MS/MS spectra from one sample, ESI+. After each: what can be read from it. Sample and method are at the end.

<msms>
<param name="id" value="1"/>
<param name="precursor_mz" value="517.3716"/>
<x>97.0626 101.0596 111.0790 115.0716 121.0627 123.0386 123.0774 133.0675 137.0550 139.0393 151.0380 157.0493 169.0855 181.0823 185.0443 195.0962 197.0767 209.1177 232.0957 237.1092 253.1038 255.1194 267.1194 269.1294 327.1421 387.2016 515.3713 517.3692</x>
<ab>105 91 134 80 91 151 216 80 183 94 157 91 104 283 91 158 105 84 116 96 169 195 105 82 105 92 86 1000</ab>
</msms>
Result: Small ions: 101.0596 C5H9O2+. Retention time: 337 s.

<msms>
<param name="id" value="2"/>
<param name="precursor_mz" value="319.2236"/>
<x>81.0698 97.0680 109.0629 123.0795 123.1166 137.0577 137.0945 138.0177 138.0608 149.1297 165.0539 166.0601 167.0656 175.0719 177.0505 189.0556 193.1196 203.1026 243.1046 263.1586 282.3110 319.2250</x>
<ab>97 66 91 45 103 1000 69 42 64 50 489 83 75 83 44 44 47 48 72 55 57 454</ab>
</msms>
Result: Tentative composition C20H31O3+. Confidence 0.76. Retention time: 300 s.
Annotated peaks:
81.0698 C6H9+
109.0629 C7H9O+
123.0795 C8H11O+ (C12H20O2 lost)
123.1166 C9H15+ (C11H16O3 lost)
137.0577 C8H9O2+ (C12H22O lost)
137.0945 C9H13O+ (C11H18O2 lost)
149.1297 C11H17+ (C9H14O3 lost)
165.0539 C9H9O3+ (C11H22 lost)
193.1196 C12H17O2+ (C8H14O lost)
319.2250 precursor

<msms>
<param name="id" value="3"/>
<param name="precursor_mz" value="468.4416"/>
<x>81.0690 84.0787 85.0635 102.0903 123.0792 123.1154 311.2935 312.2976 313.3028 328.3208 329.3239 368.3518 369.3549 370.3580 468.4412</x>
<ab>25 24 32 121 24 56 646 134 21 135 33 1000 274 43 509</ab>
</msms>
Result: Tentative formulas, best first: C29H58NO3+, score 0.81. Top candidate: [M+H]+ of C29H57NO3. Assuming C29H58NO3+: fragment formulas: 368.3518 C23H46NO2+, 311.2935 C20H39O2+, 123.1154 C9H15+, 102.0903 C5H12NO+. Retention time: 330 s.

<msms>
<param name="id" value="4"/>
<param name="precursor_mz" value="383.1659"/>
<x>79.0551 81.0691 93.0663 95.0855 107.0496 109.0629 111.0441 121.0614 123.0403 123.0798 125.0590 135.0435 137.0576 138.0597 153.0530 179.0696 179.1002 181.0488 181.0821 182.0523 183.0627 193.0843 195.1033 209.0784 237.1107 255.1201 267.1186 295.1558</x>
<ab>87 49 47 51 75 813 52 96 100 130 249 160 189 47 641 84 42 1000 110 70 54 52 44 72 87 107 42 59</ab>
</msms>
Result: Small ions: 111.0441 C6H7O2+, 95.0855 C7H11+. Retention time: 357 s.

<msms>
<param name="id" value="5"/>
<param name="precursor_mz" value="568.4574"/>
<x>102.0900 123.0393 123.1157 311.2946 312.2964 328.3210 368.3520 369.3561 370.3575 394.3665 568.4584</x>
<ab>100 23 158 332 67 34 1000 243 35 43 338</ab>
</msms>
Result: Tentative composition C33H62NO6+. Retention time: 336 s.

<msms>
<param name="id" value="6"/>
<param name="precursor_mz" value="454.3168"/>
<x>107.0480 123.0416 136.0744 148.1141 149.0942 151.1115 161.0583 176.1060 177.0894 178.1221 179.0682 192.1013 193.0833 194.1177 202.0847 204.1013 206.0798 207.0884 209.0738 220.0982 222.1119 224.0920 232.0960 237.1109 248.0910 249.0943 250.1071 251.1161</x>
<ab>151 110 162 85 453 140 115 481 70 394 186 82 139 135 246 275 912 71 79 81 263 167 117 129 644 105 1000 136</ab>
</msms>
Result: Tentative composition C25H44NO6+. Another ion of the same compound would help confirm this. Confidence 0.63. Retention time: 353 s.
Annotated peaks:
107.0480 C7H7O+
136.0744 C8H10NO+
149.0942 C10H13O+
151.1115 C10H15O+
161.0583 C10H9O2+
176.1060 C11H14NO+
177.0894 C11H13O2+
178.1221 C11H16NO+
179.0682 C10H11O3+
192.1013 C11H14NO2+
193.0833 C11H13O3+
202.0847 C12H12NO2+
204.1013 C12H14NO2+
206.0798 C11H12NO3+
222.1119 C12H16NO3+
232.0960 C13H14NO3+
248.0910 C13H14NO4+

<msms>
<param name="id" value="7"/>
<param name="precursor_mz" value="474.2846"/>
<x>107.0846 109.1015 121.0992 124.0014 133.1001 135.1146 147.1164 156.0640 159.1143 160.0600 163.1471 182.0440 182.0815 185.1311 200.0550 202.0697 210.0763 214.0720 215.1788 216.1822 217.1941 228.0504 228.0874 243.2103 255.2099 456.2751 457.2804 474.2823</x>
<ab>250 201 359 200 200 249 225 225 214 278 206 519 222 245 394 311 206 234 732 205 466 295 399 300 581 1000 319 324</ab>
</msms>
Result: Likely formula C27H39NO6 ([M+H]+, ion C27H40NO6+). Confidence 0.86. Retention time: 340 s.
Annotated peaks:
107.0846 C8H11+
121.0992 C9H13+
133.1001 C10H13+
135.1146 C10H15+
147.1164 C11H15+
156.0640 C7H10NO3+
159.1143 C12H15+
160.0600 C6H10NO4+
163.1471 C12H19+
182.0440 C8H8NO4+
185.1311 C14H17+
200.0550 C8H10NO5+
202.0697 C8H12NO5+
215.1788 C16H23+
217.1941 C16H25+
243.2103 C18H27+
255.2099 C19H27+
474.2823 precursor

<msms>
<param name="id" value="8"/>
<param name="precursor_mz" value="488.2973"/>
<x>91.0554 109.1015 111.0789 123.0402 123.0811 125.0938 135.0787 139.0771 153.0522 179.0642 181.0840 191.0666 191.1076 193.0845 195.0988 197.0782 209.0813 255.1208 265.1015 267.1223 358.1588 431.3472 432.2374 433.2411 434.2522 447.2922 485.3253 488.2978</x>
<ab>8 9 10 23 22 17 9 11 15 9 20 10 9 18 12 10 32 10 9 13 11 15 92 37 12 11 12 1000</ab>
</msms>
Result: Tentative composition C26H43NNaO6+. A better scan would help confirm this. Confidence 0.84. Retention time: 359 s.
Annotated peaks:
111.0789 C7H11O+
125.0938 C8H13O+
135.0787 C9H11O+
153.0522 C8H9O3+
191.0666 C9H12NaO3+
193.0845 C11H13O3+
255.1208 C13H19O5+
265.1015 C12H18NaO5+
358.1588 C18H25NNaO5+ (C8H18O lost)
488.2978 precursor

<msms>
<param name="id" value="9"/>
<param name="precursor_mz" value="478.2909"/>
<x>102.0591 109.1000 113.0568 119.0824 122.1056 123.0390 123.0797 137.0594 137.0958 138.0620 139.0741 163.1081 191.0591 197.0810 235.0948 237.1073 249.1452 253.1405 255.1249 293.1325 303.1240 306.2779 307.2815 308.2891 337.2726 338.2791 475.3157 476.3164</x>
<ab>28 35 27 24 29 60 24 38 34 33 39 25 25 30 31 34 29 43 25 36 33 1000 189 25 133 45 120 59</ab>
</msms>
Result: Tentative composition C23H45NO7P+. Confidence 0.66. Retention time: 289 s.
Annotated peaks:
253.1405 C14H21O4+
306.2779 C20H36NO+ (C3H9O6P lost)
337.2726 C21H37O3+ (C2H8NO4P lost)
338.2791 C17H41NO3P+ (C6H4O4 lost)
Ranked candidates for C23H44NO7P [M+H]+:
GP-NAE 18:2, CCCCCC=CCC=CCCCCCCCC(=O)NCCOP(=O)(O)OCC(O)CO, p=0.40
CCCCCC=CCC=CCCCCCCCC(=O)C(CN)OP(=O)(O)OCC(O)CO, p=0.04
not listed, p=0.56

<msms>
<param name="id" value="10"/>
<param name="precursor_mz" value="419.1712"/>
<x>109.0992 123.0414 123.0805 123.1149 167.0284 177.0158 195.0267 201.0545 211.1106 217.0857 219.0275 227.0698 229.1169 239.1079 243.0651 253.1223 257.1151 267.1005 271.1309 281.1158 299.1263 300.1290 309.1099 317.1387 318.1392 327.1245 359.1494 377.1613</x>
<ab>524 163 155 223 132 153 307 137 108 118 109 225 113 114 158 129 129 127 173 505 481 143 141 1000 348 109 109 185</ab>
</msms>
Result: Tentative composition C22H27O8+. Confidence 0.88. Retention time: 297 s.
Annotated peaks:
109.0992 C8H13+
123.0805 C8H11O+
123.1149 C9H15+
177.0158 C9H5O4+
195.0267 C9H7O5+
211.1106 C15H15O+
219.0275 C11H7O5+
227.0698 C14H11O3+ (C8H16O5 lost)
257.1151 C16H17O3+ (C6H10O5 lost)
267.1005 C17H15O3+ (C5H12O5 lost)
271.1309 C17H19O3+ (C5H8O5 lost)
281.1158 C18H17O3+ (C4H10O5 lost)
299.1263 C18H19O4+ (C4H8O4 lost)
309.1099 C19H17O4+ (C3H10O4 lost)

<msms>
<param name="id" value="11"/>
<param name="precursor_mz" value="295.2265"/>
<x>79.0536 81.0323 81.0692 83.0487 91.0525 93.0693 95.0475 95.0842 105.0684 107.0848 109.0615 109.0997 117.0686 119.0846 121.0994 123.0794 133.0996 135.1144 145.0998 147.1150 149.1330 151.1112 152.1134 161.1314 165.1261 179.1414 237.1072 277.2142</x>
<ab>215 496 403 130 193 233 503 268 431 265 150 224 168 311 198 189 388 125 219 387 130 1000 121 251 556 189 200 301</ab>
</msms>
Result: Probably FA 18:3;O, C18H30O3, as [M+H]+. Confidence 0.70. Retention time: 312 s.
Annotated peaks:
79.0536 C6H7+
81.0323 C5H5O+
81.0692 C6H9+
83.0487 C5H7O+
91.0525 C7H7+
93.0693 C7H9+
95.0475 C6H7O+
95.0842 C7H11+
105.0684 C8H9+ (C10H22O3 lost)
107.0848 C8H11+ (C10H20O3 lost)
109.0997 C8H13+ (C10H18O3 lost)
117.0686 C9H9+ (C9H22O3 lost)
119.0846 C9H11+ (C9H20O3 lost)
121.0994 C9H13+ (C9H18O3 lost)
123.0794 C8H11O+ (C10H20O2 lost)
133.0996 C10H13+ (C8H18O3 lost)
135.1144 C10H15+ (C8H16O3 lost)
145.0998 C11H13+ (C7H18O3 lost)
147.1150 C11H15+ (C7H16O3 lost)
151.1112 C10H15O+ (C8H16O2 lost)
161.1314 C12H17+ (C6H14O3 lost)
165.1261 C11H17O+ (C7H14O2 lost)
179.1414 C12H19O+ (C6H12O2 lost)
277.2142 C18H29O2+ (H2O lost)

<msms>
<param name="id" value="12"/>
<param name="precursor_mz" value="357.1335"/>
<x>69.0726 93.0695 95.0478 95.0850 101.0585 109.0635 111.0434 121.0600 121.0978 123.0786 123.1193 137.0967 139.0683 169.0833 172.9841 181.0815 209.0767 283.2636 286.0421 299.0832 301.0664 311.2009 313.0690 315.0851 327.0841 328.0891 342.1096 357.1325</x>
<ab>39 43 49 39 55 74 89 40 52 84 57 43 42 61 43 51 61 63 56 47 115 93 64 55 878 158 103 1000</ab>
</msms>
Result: [M+H]+ of C20H20O6; best candidate, uncertain: Deoxyherqueinone, COC1=C(O)c2c(O)c3c(c4c(C)cc(O)c(c24)C1=O)OC(C)C3(C)C. Confidence 0.55. Retention time: 299 s.
Annotated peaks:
93.0695 C7H9+
95.0478 C6H7O+
95.0850 C7H11+
101.0585 C5H9O2+
109.0635 C7H9O+
111.0434 C6H7O2+
123.0786 C8H11O+
169.0833 C9H13O3+ (C11H8O3 lost)
301.0664 C16H13O6+ (C4H8 lost)
313.0690 C17H13O6+ (C3H8 lost)
315.0851 C17H15O6+ (C3H6 lost)
327.0841 C18H15O6+ (C2H6 lost)
357.1325 precursor
Ranked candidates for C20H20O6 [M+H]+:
Deoxyherqueinone, COC1=C(O)c2c(O)c3c(c4c(C)cc(O)c(c24)C1=O)OC(C)C3(C)C, p=0.55
Herqueichrysin, COc1c(O)c(O)c2c3c(c(O)c4c2c1C(=O)C=C4C)C(C)(C)C(C)O3, p=0.11
COc1ccc2c(=O)c3c(O)cc4c(c3oc2c1OC)C(C)(C)C(C)O4, p=0.04
C=CC(C)(C)c1c(O)cc(OC)c2c(=O)c3ccc(O)c(OC)c3oc12, p=0.04
not listed, p=0.26

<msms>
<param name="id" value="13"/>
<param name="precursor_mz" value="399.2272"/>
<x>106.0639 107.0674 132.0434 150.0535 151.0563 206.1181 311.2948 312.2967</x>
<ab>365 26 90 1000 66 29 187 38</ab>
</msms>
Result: [M+H]+ of C23H30N2O4; a weak lead is CCCCOC(=O)Nc1ccc(Cc2ccc(NC(=O)OCCCC)cc2)cc1 or something close to it. Confidence 0.50. Retention time: 323 s.
Annotated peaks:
106.0639 C7H8N+
132.0434 C8H6NO+
150.0535 C8H8NO2+
Ranked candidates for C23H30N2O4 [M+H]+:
CCCCOC(=O)Nc1ccc(Cc2ccc(NC(=O)OCCCC)cc2)cc1, p=0.20
CC(C)COC(=O)Nc1ccc(Cc2ccc(NC(=O)OCC(C)C)cc2)cc1, p=0.19
not listed, p=0.61

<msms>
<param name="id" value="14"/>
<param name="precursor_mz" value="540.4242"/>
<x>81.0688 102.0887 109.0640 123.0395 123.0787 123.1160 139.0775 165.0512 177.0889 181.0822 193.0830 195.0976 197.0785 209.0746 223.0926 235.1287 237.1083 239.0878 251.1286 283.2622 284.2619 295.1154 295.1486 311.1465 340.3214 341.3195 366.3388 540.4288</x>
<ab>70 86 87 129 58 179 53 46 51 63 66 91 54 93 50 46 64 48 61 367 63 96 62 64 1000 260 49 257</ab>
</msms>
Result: Tentative composition C31H58NO6+. A better scan would help confirm this. Retention time: 319 s.

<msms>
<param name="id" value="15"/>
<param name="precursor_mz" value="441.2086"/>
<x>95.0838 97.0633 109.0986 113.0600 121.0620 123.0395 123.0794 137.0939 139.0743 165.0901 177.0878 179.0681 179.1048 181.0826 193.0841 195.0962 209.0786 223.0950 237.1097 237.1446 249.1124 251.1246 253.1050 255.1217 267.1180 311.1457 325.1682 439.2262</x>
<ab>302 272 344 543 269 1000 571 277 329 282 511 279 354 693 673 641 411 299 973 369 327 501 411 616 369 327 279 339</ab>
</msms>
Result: Likely formula C20H34O9 ([M+Na]+, ion C20H34NaO9+). A better scan would help confirm this. Confidence 0.72. Retention time: 356 s.
Annotated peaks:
95.0838 C7H11+
97.0633 C6H9O+
121.0620 C6H10NaO+
123.0794 C8H11O+
137.0939 C9H13O+
139.0743 C8H11O2+
165.0901 C10H13O2+
177.0878 C9H14NaO2+
179.0681 C10H11O3+
179.1048 C11H15O2+
193.0841 C11H13O3+
223.0950 C12H15O4+
253.1050 C13H17O5+ (C7H17NaO4 lost)
255.1217 C13H19O5+ (C7H15NaO4 lost)

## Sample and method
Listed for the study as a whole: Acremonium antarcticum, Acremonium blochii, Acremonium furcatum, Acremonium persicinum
Instrument: impact HD
Preparation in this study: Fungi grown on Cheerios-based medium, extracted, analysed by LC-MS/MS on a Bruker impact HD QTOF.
Method: LC-MS/MS, Bruker impact HD
Medium: Cheerios-based medium
Dataset: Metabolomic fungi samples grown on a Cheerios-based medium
